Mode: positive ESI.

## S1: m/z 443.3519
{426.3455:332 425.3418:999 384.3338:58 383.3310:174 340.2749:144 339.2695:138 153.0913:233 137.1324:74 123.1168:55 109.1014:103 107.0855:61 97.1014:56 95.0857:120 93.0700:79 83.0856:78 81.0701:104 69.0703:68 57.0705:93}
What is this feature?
Ion C29H47O3+, likely [M+H]+ of C29H46O3; structure open. Estimated probability 0.83. RT 5.5 min.
Fragment ions: m/z 425.3418 C29H45O2+ (H2O lost) | m/z 383.3310 C27H43O+ (C2H4O2 lost) | m/z 340.2749 C24H36O+• | m/z 339.2695 C24H35O+ | m/z 153.0913 C9H13O2+ | m/z 137.1324 C10H17+ | m/z 123.1168 C9H15+ | m/z 109.1014 C8H13+ | m/z 107.0855 C8H11+ | m/z 97.1014 C7H13+ | m/z 95.0857 C7H11+ | m/z 93.0700 C7H9+ | m/z 83.0856 C6H11+ | m/z 81.0701 C6H9+ | m/z 69.0703 C5H9+ | m/z 57.0705 C4H9+
Ranked candidates for C29H46O3 [M+H]+: 7-Oxocholesteryl acetate, CC(=O)OC1CCC2(C)C(=CC(=O)C3C2CCC2(C)C(C(C)CCCC(C)C)CCC32)C1: 0.24 | CC(=O)C1(O)CCC2(C)C(=CC(=O)C3C2CCC2(C)C(C(C)CCCC(C)C)CCC32)C1: 0.04 | none of these: 0.72

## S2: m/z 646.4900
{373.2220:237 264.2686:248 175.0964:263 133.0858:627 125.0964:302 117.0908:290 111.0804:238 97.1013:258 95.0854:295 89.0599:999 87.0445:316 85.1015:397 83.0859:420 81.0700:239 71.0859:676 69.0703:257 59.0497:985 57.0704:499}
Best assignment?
The ion is C35H68NO9+. A better scan would help confirm this. Estimated probability 0.96. RT 5.6 min.
Fragment ions: m/z 373.2220 C19H33O7+ | m/z 264.2686 C18H34N+ | m/z 175.0964 C8H15O4+ | m/z 125.0964 C8H13O+ | m/z 117.0908 C6H13O2+ | m/z 111.0804 C7H11O+ | m/z 97.1013 C7H13+ | m/z 95.0854 C7H11+ | m/z 87.0445 C4H7O2+ | m/z 85.1015 C6H13+ | m/z 83.0859 C6H11+ | m/z 81.0700 C6H9+ | m/z 71.0859 C5H11+ | m/z 69.0703 C5H9+ | m/z 59.0497 C3H7O+ | m/z 57.0704 C4H9+

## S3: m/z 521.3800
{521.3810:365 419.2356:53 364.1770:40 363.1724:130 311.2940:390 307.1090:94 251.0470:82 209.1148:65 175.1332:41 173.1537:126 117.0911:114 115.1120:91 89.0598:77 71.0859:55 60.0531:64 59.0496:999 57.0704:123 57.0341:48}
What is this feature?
Tentative composition C29H54NaO6+. RT 5.6 min.
Fragment ions: m/z 521.3810 C29H54NaO6+ (precursor) | m/z 311.2940 C20H39O2+ | m/z 209.1148 C10H18NaO3+ | m/z 175.1332 C9H19O3+ | m/z 173.1537 C10H21O2+ | m/z 117.0911 C6H13O2+ | m/z 115.1120 C7H15O+ | m/z 71.0859 C5H11+ | m/z 59.0496 C3H7O+ | m/z 57.0704 C4H9+ | m/z 57.0341 C3H5O+

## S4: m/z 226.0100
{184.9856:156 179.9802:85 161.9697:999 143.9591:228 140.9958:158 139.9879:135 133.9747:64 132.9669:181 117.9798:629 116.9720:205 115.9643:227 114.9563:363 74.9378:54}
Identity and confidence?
Likely inorganic or metal-containing ion. Estimated probability 0.80. RT 5.8 min.

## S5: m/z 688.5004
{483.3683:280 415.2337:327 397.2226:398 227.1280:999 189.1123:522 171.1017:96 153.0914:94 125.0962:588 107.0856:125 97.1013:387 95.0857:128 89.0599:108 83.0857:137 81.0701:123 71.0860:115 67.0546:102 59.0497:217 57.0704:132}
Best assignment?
Tentative composition C37H70NO10+. RT 5.6 min.
Fragment ions: m/z 483.3683 C28H51O6+ | m/z 415.2337 C21H35O8+ | m/z 227.1280 C12H19O4+ | m/z 189.1123 C9H17O4+ | m/z 171.1017 C9H15O3+ | m/z 153.0914 C9H13O2+ | m/z 125.0962 C8H13O+ | m/z 107.0856 C8H11+ | m/z 97.1013 C7H13+ | m/z 95.0857 C7H11+ | m/z 83.0857 C6H11+ | m/z 81.0701 C6H9+ | m/z 71.0860 C5H11+ | m/z 67.0546 C5H7+ | m/z 59.0497 C3H7O+ | m/z 57.0704 C4H9+

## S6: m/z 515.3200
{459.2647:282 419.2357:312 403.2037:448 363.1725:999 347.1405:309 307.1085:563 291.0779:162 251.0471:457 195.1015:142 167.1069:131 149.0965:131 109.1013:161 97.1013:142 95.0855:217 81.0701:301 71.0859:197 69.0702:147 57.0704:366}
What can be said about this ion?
Low-mass fragments fit 149.0965 C10H13O+, 109.1013 C8H13+, 97.1013 C7H13+, 95.0855 C7H11+, 81.0701 C6H9+, 71.0859 C5H11+, 69.0702 C5H9+, 57.0704 C4H9+. No formula scored well. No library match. RT 5.6 min.

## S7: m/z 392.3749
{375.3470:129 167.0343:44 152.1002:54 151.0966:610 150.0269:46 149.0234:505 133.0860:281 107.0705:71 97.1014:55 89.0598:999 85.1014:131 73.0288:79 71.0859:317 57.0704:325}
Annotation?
Tentatively 2-[2-(2-hexadecoxyethoxy)ethoxy]ethanol, CCCCCCCCCCCCCCCCOCCOCCOCCO or a related isomer (C22H46O4, [M+NH4]+). Estimated probability 0.52. RT 5.5 min.
Fragment ions: m/z 375.3470 C22H47O4+ (NH3 lost) | m/z 151.0966 C6H15O4+ | m/z 107.0705 C4H11O3+ | m/z 97.1014 C7H13+ | m/z 85.1014 C6H13+ | m/z 73.0288 C3H5O2+ | m/z 71.0859 C5H11+ | m/z 57.0704 C4H9+
Ranked candidates for C22H46O4 [M+NH4]+: 2-[2-(2-hexadecoxyethoxy)ethoxy]ethanol, CCCCCCCCCCCCCCCCOCCOCCOCCO: 0.52 | 2-[2-[2-(2-hexyldecoxy)ethoxy]ethoxy]ethanol, CCCCCCCCC(CCCCCC)COCCOCCOCCO: 0.04 | CC(C)CCCCCCCCCCCCCOCCOCCOCCO (in silico): 0.03 | none of these: 0.41

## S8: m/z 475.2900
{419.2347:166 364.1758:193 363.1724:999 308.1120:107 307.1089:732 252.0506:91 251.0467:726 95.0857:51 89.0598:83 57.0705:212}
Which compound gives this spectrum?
Low-mass fragments fit 95.0857 C7H11+, 89.0598 C4H9O2+, 57.0705 C4H9+. No formula scored well. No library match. RT 5.5 min.

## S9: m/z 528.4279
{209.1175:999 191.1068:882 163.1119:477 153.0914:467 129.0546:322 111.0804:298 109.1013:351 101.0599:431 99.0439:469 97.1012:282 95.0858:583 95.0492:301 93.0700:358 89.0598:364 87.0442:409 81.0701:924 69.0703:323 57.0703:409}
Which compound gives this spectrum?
Tentative composition C30H58NO6+. Estimated probability 0.59. RT 5.5 min.
Fragment ions: m/z 209.1175 C12H17O3+ | m/z 191.1068 C12H15O2+ | m/z 163.1119 C11H15O+ | m/z 153.0914 C9H13O2+ | m/z 129.0546 C6H9O3+ | m/z 111.0804 C7H11O+ | m/z 109.1013 C8H13+ | m/z 101.0599 C5H9O2+ | m/z 99.0439 C5H7O2+ | m/z 97.1012 C7H13+ | m/z 95.0858 C7H11+ | m/z 95.0492 C6H7O+ | m/z 93.0700 C7H9+ | m/z 87.0442 C4H7O2+ | m/z 81.0701 C6H9+ | m/z 69.0703 C5H9+ | m/z 57.0703 C4H9+

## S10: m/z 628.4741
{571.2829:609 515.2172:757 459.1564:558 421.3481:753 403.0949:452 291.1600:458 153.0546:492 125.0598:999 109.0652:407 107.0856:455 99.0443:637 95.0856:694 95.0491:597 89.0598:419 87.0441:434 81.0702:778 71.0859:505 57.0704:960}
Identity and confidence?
Low-mass fragments fit 109.0652 C7H9O+, 107.0856 C8H11+, 99.0443 C5H7O2+, 95.0856 C7H11+, 89.0598 C4H9O2+, 87.0441 C4H7O2+, 81.0702 C6H9+, 71.0859 C5H11+, 57.0704 C4H9+. No formula scored well. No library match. RT 5.6 min.

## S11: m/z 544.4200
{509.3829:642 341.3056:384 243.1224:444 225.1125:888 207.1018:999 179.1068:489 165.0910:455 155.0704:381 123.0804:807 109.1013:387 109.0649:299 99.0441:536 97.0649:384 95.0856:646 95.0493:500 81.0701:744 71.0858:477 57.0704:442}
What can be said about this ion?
Ion C30H58NO7+, likely [M+NH4]+ of C30H54O7; structure open. Estimated probability 0.82. RT 5.6 min.
Fragment ions: m/z 509.3829 C30H53O6+ (H2O + NH3 lost) | m/z 341.3056 C21H41O3+ | m/z 243.1224 C12H19O5+ | m/z 225.1125 C12H17O4+ | m/z 207.1018 C12H15O3+ | m/z 179.1068 C11H15O2+ | m/z 165.0910 C10H13O2+ | m/z 155.0704 C8H11O3+ | m/z 123.0804 C8H11O+ | m/z 109.1013 C8H13+ | m/z 109.0649 C7H9O+ | m/z 99.0441 C5H7O2+ | m/z 97.0649 C6H9O+ | m/z 95.0856 C7H11+ | m/z 95.0493 C6H7O+ | m/z 81.0701 C6H9+ | m/z 71.0858 C5H11+ | m/z 57.0704 C4H9+

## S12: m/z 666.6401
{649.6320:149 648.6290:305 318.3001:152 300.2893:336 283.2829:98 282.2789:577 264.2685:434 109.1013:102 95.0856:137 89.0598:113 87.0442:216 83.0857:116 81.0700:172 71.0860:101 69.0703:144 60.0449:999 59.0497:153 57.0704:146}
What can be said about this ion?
A weak lead: Cer 42:1;O3, C42H83NO4, [M+H]+. Estimated probability 0.52. RT 5.6 min.
Fragment ions: m/z 648.6290 C42H82NO3+ (H2O lost) | m/z 318.3001 C18H40NO3+ | m/z 300.2893 C18H38NO2+ | m/z 282.2789 C18H36NO+ | m/z 264.2685 C18H34N+ | m/z 109.1013 C8H13+ | m/z 95.0856 C7H11+ | m/z 87.0442 C4H7O2+ | m/z 83.0857 C6H11+ | m/z 81.0700 C6H9+ | m/z 71.0860 C5H11+ | m/z 69.0703 C5H9+ | m/z 60.0449 C2H6NO+ | m/z 59.0497 C3H7O+ | m/z 57.0704 C4H9+

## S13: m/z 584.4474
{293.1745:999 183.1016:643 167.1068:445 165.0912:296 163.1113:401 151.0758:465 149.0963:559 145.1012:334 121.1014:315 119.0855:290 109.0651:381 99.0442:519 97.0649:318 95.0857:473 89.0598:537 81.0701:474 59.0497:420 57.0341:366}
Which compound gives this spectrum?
Tentative composition C33H62NO7+. Estimated probability 0.58. RT 5.7 min.
Fragment ions: m/z 293.1745 C17H25O4+ | m/z 183.1016 C10H15O3+ | m/z 167.1068 C10H15O2+ | m/z 165.0912 C10H13O2+ | m/z 163.1113 C11H15O+ | m/z 151.0758 C9H11O2+ | m/z 149.0963 C10H13O+ | m/z 145.1012 C11H13+ | m/z 121.1014 C9H13+ | m/z 119.0855 C9H11+ | m/z 109.0651 C7H9O+ | m/z 99.0442 C5H7O2+ | m/z 97.0649 C6H9O+ | m/z 95.0857 C7H11+ | m/z 81.0701 C6H9+ | m/z 59.0497 C3H7O+ | m/z 57.0341 C3H5O+

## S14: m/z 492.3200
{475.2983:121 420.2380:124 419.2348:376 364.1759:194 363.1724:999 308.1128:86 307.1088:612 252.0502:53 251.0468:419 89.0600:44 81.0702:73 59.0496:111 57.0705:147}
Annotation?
Tentatively bis(2,4-ditert-butylphenyl) hydrogen phosphate, CC(C)(C)c1ccc(OP(=O)(O)Oc2ccc(C(C)(C)C)cc2C(C)(C)C)c(C(C)(C)C)c1 (C28H43O4P, [M+NH4]+). Estimated probability 0.63. RT 5.5 min.
Fragment ions: m/z 475.2983 C28H44O4P+ (NH3 lost) | m/z 419.2348 C24H36O4P+ (C4H11N lost) | m/z 363.1724 C20H28O4P+ | m/z 307.1088 C16H20O4P+ | m/z 251.0468 C12H12O4P+ | m/z 81.0702 C6H9+ | m/z 59.0496 C3H7O+ | m/z 57.0705 C4H9+
Ranked candidates for C28H43O4P [M+NH4]+: bis(2,4-ditert-butylphenyl) hydrogen phosphate, CC(C)(C)c1ccc(OP(=O)(O)Oc2ccc(C(C)(C)C)cc2C(C)(C)C)c(C(C)(C)C)c1: 0.63 | bis(2,6-ditert-butylphenyl) hydrogen phosphate, CC(C)(C)c1cccc(C(C)(C)C)c1OP(=O)(O)Oc1c(C(C)(C)C)cccc1C(C)(C)C: 0.04 | bis(3,5-ditert-butylphenyl) hydrogen phosphate, CC(C)(C)c1cc(OP(=O)(O)Oc2cc(C(C)(C)C)cc(C(C)(C)C)c2)cc(C(C)(C)C)c1: 0.03 | none of these: 0.30

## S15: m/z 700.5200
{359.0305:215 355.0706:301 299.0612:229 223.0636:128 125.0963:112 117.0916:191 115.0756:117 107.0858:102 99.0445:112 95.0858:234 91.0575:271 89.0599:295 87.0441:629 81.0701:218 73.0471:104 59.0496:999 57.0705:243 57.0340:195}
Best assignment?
Low-mass fragments fit 117.0916 C6H13O2+, 107.0858 C8H11+, 99.0445 C5H7O2+, 95.0858 C7H11+, 89.0599 C4H9O2+, 87.0441 C4H7O2+, 81.0701 C6H9+, 59.0496 C3H7O+, 57.0705 C4H9+, 57.0340 C3H5O+. No formula scored well. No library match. RT 5.7 min.

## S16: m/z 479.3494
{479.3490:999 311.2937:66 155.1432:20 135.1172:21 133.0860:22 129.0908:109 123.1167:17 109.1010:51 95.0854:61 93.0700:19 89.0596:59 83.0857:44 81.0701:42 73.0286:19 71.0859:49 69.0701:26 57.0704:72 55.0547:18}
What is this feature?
Ion C30H48NaO3+, likely [M+Na]+ of C30H48O3; structure open. A better scan would help confirm this. Estimated probability 0.88. RT 5.6 min.
Fragment ions: m/z 479.3490 C30H48NaO3+ (precursor) | m/z 311.2937 C20H39O2+ | m/z 155.1432 C10H19O+ | m/z 135.1172 C10H15+ | m/z 129.0908 C7H13O2+ | m/z 123.1167 C9H15+ | m/z 109.1010 C8H13+ | m/z 95.0854 C7H11+ | m/z 93.0700 C7H9+ | m/z 83.0857 C6H11+ | m/z 81.0701 C6H9+ | m/z 73.0286 C3H5O2+ | m/z 71.0859 C5H11+ | m/z 69.0701 C5H9+ | m/z 57.0704 C4H9+ | m/z 55.0547 C4H7+
Ranked candidates for C30H48O3 [M+Na]+: Testosterone undecanoate, CCCCCCCCCCC(=O)OC1CCC2C3CCC4=CC(=O)CCC4(C)C3CCC12C: 0.34 | Nandrolone laurate, CCCCCCCCCCCC(=O)OC1CCC2C3CCC4=CC(=O)CCC4C3CCC12C: 0.18 | CC(=CCC(=O)C1=C(C)C(=O)C(C)=C(C)C1=O)CCCC(C)CCCC(C)CCCC(C)C: 0.06 | CC(C)CCCC(C)C1CCC2C3CCC4CC5(CCC4(C)C3CCC12C)CC(=O)OC5=O: 0.03 | none of these: 0.39

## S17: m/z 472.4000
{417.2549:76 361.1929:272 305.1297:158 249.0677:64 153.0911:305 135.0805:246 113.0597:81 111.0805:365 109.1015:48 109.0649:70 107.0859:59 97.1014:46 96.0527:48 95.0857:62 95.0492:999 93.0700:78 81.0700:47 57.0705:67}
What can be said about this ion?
Tentative composition C27H54NO5+. A better scan would help confirm this. Estimated probability 0.73. RT 5.6 min.
Fragment ions: m/z 153.0911 C9H13O2+ | m/z 135.0805 C9H11O+ | m/z 113.0597 C6H9O2+ | m/z 111.0805 C7H11O+ | m/z 109.1015 C8H13+ | m/z 109.0649 C7H9O+ | m/z 107.0859 C8H11+ | m/z 97.1014 C7H13+ | m/z 95.0857 C7H11+ | m/z 95.0492 C6H7O+ | m/z 93.0700 C7H9+ | m/z 81.0700 C6H9+ | m/z 57.0705 C4H9+

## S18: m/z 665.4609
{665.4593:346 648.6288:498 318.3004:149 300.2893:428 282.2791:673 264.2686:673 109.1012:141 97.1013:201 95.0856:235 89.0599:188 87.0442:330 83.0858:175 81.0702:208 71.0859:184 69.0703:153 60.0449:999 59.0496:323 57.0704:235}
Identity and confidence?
The ion is C36H66NaO9+. A better scan would help confirm this. RT 5.6 min.

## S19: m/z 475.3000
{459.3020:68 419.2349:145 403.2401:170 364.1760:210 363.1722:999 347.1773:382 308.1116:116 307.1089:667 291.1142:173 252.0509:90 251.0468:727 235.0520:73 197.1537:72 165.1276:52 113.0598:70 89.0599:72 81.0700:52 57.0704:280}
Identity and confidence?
Ion C28H44O4P+, likely [M+H]+ of C28H43O4P; structure open. Estimated probability 0.87. RT 5.7 min.
Fragment ions: m/z 419.2349 C24H36O4P+ (C4H8 lost) | m/z 403.2401 C24H36O3P+ (C4H8O lost) | m/z 363.1722 C20H28O4P+ | m/z 347.1773 C20H28O3P+ | m/z 307.1089 C16H20O4P+ | m/z 291.1142 C16H20O3P+ | m/z 251.0468 C12H12O4P+ | m/z 235.0520 C12H12O3P+ | m/z 165.1276 C11H17O+ | m/z 81.0700 C6H9+ | m/z 57.0704 C4H9+
Ranked candidates for C28H43O4P [M+H]+: bis(2,4-ditert-butylphenyl) hydrogen phosphate, CC(C)(C)c1ccc(OP(=O)(O)Oc2ccc(C(C)(C)C)cc2C(C)(C)C)c(C(C)(C)C)c1: 0.30 | bis(2,6-ditert-butylphenyl) hydrogen phosphate, CC(C)(C)c1cccc(C(C)(C)C)c1OP(=O)(O)Oc1c(C(C)(C)C)cccc1C(C)(C)C: 0.07 | CC(C)(C)CC(C)(C)c1ccc(OP(=O)(O)Oc2ccc(C(C)(C)CC(C)(C)C)cc2)cc1: 0.04 | bis(3,5-ditert-butylphenyl) hydrogen phosphate, CC(C)(C)c1cc(OP(=O)(O)Oc2cc(C(C)(C)C)cc(C(C)(C)C)c2)cc(C(C)(C)C)c1: 0.03 | none of these: 0.56

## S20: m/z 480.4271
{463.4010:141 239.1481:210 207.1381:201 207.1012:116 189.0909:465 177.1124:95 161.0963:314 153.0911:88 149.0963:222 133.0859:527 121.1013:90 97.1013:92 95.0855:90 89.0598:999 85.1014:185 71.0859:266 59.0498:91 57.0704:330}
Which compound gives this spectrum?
Ion C26H58NO6+, likely [M+NH4]+ of C26H54O6; structure open. Likely class: Organooxygen compounds. A better scan would help confirm this. Estimated probability 0.79. RT 5.5 min.
Fragment ions: m/z 463.4010 C26H55O6+ (NH3 lost) | m/z 239.1481 C10H23O6+ | m/z 207.1381 C13H19O2+ | m/z 161.0963 C11H13O+ | m/z 153.0911 C9H13O2+ | m/z 149.0963 C10H13O+ | m/z 121.1013 C9H13+ | m/z 97.1013 C7H13+ | m/z 95.0855 C7H11+ | m/z 85.1014 C6H13+ | m/z 71.0859 C5H11+ | m/z 59.0498 C3H7O+ | m/z 57.0704 C4H9+
Ranked candidates for C26H54O6 [M+NH4]+: CCCCCCCCCCCCCOCC(C)OCC(C)OCC(C)OCCOCCO: 0.25 | CCCCCCCCCCCCCCOCC(C)OCC(C)OCCOCCOCCO: 0.04 | none of these: 0.71

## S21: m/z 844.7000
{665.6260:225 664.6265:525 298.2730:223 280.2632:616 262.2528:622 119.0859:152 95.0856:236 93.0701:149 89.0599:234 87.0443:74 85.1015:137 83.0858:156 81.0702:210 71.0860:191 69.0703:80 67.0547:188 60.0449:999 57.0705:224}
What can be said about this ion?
Low-mass fragments fit 119.0859 C9H11+, 95.0856 C7H11+, 93.0701 C7H9+, 89.0599 C4H9O2+, 87.0443 C4H7O2+, 85.1015 C6H13+, 83.0858 C6H11+, 81.0702 C6H9+, 71.0860 C5H11+, 69.0703 C5H9+, 67.0547 C5H7+, 60.0449 C2H6NO+, 57.0705 C4H9+. No formula scored well. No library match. RT 5.7 min.

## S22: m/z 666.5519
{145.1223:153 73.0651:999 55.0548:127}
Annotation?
Candidate ion formulas, none certain: C36H76NO9+, score 0.64. If C36H76NO9+: fragment formulas: 145.1223 C8H17O2+, 73.0651 C4H9O+, 55.0548 C4H7+. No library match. RT 5.5 min.

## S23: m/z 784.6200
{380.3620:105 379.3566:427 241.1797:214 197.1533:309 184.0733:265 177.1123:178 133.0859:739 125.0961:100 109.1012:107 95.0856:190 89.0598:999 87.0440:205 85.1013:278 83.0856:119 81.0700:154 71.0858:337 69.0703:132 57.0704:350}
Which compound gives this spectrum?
Low-mass fragments fit 109.1012 C8H13+, 95.0856 C7H11+, 89.0598 C4H9O2+, 87.0440 C4H7O2+, 85.1013 C6H13+, 83.0856 C6H11+, 81.0700 C6H9+, 71.0858 C5H11+, 69.0703 C5H9+, 57.0704 C4H9+. No formula scored well. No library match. RT 5.5 min.

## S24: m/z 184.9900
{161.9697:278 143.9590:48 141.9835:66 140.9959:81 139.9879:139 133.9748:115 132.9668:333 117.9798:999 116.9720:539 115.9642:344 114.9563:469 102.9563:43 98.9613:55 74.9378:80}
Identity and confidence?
Likely inorganic or metal-containing ion. Estimated probability 0.80. RT 5.7 min.

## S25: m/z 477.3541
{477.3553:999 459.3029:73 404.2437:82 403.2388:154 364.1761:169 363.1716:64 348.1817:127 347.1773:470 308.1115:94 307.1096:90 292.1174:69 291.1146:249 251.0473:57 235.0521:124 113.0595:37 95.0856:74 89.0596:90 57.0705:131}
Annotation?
Tentative composition C27H50NaO5+. A better scan would help confirm this. RT 5.7 min.

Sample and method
Organism: Homo sapiens
MS platform: Q Exactive
Method: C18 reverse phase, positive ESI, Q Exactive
Extract: ethanol-water (9:1)
Material: oral cavity swab
Time: day 4
Tags: SEED, untargeted metabolomics, fecal
